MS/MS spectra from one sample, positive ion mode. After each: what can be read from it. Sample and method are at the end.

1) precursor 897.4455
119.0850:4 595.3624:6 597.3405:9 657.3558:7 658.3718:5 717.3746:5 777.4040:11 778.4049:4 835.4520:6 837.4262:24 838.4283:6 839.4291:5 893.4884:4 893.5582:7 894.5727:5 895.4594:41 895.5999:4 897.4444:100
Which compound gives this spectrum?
Ion formula probably C43H70NaO18+. This scan alone may not settle the call. It comes off at 387 s.

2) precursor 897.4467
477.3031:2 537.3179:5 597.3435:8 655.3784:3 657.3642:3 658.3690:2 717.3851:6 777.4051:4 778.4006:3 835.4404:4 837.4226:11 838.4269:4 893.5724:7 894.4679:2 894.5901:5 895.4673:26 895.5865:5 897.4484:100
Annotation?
Ion formula probably C43H70NaO18+. This scan alone may not settle the call. It comes off at 389 s.
Peaks:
- 537.3179 C31H46NaO6+
- 655.3784 C36H56NaO9+
- 778.4006 C37H62O17+•
- 835.4404 C42H68NaO15+ loss of CH2O3
- 837.4226 C41H66NaO16+ loss of C2H4O2
- 897.4484 precursor

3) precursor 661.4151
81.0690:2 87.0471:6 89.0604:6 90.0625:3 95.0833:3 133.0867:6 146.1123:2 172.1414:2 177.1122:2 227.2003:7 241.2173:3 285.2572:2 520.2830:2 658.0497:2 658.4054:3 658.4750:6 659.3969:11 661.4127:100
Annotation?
Ion formula probably C32H62NaO12+. Another ion of the same compound would help confirm this. It comes off at 391 s.

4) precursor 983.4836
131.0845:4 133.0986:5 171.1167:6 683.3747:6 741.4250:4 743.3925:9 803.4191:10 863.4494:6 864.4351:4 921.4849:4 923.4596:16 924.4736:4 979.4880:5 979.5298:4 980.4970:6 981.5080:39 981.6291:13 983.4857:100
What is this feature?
Ion formula probably C47H76NaO20+. This scan alone may not settle the call. It comes off at 391 s.
Peaks:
- 131.0845 C10H11+
- 171.1167 C13H15+
- 683.3747 C37H56NaO10+
- 803.4191 C41H64NaO14+
- 921.4849 C46H74NaO17+ loss of CH2O3
- 923.4596 C45H72NaO18+ loss of C2H4O2
- 924.4736 C47H72O18+•
- 983.4857 precursor

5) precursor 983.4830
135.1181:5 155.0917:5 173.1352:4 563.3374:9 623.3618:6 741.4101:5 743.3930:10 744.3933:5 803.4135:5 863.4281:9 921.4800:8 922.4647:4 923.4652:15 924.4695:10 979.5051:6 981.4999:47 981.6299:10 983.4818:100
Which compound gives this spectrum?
Ion formula probably C47H76NaO20+. This scan alone may not settle the call. It comes off at 391 s.
Peaks:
- 563.3374 C26H52NaO11+
- 741.4101 C31H65O19+
- 803.4135 C41H64NaO14+
- 921.4800 C46H74NaO17+ loss of CH2O3
- 923.4652 C47H71O18+ loss of H5NaO2
- 983.4818 precursor

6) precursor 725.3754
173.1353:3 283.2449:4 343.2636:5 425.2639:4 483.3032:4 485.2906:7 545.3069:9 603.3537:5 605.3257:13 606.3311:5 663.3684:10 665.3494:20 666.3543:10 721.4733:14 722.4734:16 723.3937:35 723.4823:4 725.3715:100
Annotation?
Ion formula probably C35H58NaO14+. This scan alone may not settle the call. It comes off at 390 s.

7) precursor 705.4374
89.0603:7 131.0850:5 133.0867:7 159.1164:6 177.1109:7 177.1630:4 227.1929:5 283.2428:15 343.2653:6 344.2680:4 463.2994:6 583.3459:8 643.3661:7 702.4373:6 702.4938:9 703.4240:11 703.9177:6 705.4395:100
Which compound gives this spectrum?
Small ions: 159.1164 C12H15+, 131.0850 C10H11+, 89.0603 C4H9O2+. Often a marker: 89.0603 (polyethylene glycol unit); isomers are possible. It comes off at 389 s.

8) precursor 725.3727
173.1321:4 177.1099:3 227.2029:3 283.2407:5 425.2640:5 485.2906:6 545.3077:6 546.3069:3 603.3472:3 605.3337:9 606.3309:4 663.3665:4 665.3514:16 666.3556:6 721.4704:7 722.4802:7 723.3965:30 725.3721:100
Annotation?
Ion formula probably C35H58NaO14+. This scan alone may not settle the call. It comes off at 390 s.

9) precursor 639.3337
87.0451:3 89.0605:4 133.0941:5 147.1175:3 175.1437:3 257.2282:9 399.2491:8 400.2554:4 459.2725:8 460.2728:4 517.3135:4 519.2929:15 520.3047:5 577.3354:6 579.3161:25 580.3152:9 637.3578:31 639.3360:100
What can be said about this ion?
Ion formula probably C31H52NaO12+. This scan alone may not settle the call. It comes off at 386 s.
Peaks:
- 89.0605 C4H9O2+
- 147.1175 C11H15+
- 399.2491 C23H36NaO4+
- 459.2725 C25H40NaO6+
- 520.3047 C29H44O8+•
- 577.3354 C30H50NaO9+ loss of CH2O3
- 639.3360 precursor

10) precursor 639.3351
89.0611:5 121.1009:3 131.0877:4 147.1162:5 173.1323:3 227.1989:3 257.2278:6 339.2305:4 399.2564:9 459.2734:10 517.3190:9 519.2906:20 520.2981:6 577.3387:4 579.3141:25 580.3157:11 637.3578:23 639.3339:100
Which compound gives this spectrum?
Ion formula probably C31H52NaO12+. This scan alone may not settle the call. It comes off at 387 s.
Peaks:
- 121.1009 C9H13+
- 147.1162 C11H15+
- 173.1323 C13H17+
- 227.1989 C14H27O2+
- 399.2564 C18H39O9+
- 459.2734 C25H40NaO6+
- 517.3190 C23H49O12+
- 519.2906 C27H44NaO8+
- 520.2981 C27H45NaO8+•
- 639.3339 precursor

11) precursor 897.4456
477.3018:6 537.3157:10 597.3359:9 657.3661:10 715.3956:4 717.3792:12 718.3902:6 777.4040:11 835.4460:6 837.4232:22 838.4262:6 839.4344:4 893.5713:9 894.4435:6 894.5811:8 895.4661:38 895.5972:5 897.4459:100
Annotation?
Ion formula probably C43H70NaO18+. This scan alone may not settle the call. It comes off at 388 s.
Peaks:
- 537.3157 C31H46NaO6+
- 597.3359 C33H50NaO8+
- 717.3792 C37H58NaO12+
- 718.3902 C37H59NaO12+•
- 835.4460 C42H68NaO15+ loss of CH2O3
- 837.4232 C41H66NaO16+ loss of C2H4O2
- 839.4344 C41H68NaO16+ loss of C2H2O2
- 897.4459 precursor

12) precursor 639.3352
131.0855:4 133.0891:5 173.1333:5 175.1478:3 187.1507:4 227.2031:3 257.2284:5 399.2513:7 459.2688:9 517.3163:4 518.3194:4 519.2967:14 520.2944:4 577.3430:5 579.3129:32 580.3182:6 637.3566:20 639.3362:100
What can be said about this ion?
Ion formula probably C31H52NaO12+. This scan alone may not settle the call. It comes off at 386 s.
Peaks:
- 131.0855 C10H11+
- 175.1478 C13H19+
- 399.2513 C23H36NaO4+
- 459.2688 C25H40NaO6+
- 517.3163 C30H45O7+
- 519.2967 C29H43O8+
- 579.3129 C29H48NaO10+ loss of C2H4O2
- 639.3362 precursor

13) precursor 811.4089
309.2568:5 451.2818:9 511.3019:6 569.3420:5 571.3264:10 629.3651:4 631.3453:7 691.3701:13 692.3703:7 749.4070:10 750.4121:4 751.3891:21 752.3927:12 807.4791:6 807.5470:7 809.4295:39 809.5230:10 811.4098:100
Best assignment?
Ion formula probably C39H64NaO16+. This scan alone may not settle the call. It comes off at 386 s.
Peaks:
- 309.2568 C23H33+
- 451.2818 C27H40NaO4+
- 511.3019 C29H44NaO6+
- 569.3420 C32H50NaO7+
- 571.3264 C31H48NaO8+
- 631.3453 C33H52NaO10+
- 691.3701 C37H55O12+
- 692.3703 C35H57NaO12+•
- 749.4070 C38H62NaO13+ loss of CH2O3
- 811.4098 precursor

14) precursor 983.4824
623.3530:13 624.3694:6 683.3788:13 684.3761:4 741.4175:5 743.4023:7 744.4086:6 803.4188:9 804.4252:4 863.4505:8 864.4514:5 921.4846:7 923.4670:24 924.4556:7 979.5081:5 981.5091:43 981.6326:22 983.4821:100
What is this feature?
Ion formula probably C47H76NaO20+. This scan alone may not settle the call. It comes off at 393 s.
Peaks:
- 623.3530 C35H52NaO8+
- 741.4175 C40H62NaO11+
- 803.4188 C41H64NaO14+
- 804.4252 C41H65NaO14+•
- 921.4846 C46H74NaO17+ loss of CH2O3
- 923.4670 C47H71O18+ loss of H5NaO2
- 983.4821 precursor

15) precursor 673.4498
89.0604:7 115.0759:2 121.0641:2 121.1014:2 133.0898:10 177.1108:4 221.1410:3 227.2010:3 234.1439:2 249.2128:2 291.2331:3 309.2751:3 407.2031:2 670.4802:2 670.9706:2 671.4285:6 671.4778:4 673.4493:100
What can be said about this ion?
Ion formula probably C36H65O11+. This scan alone may not settle the call. It comes off at 387 s.

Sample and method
Organism: Homo sapiens
Instrument: maXis
Preparation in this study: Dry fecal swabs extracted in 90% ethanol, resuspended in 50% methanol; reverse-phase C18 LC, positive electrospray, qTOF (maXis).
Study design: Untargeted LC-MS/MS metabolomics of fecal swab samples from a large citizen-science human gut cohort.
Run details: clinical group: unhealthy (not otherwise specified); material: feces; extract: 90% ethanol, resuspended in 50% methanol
Title: AmericanGut3K dataset
Tags: Fecal
Repository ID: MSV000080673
